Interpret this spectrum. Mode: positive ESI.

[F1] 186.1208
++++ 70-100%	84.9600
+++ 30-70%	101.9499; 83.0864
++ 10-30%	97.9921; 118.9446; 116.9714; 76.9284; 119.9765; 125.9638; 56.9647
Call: Formula: undetermined. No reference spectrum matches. RT = 34.8 min

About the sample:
MS platform: maXis
Study design: Paired omics dataset of Pseudomonas, Streptomyces and Nocardia strains grown in different media, with medium controls and blanks. Metabolites were profiled by LC-MS for molecular networking.
Run type: blank
Data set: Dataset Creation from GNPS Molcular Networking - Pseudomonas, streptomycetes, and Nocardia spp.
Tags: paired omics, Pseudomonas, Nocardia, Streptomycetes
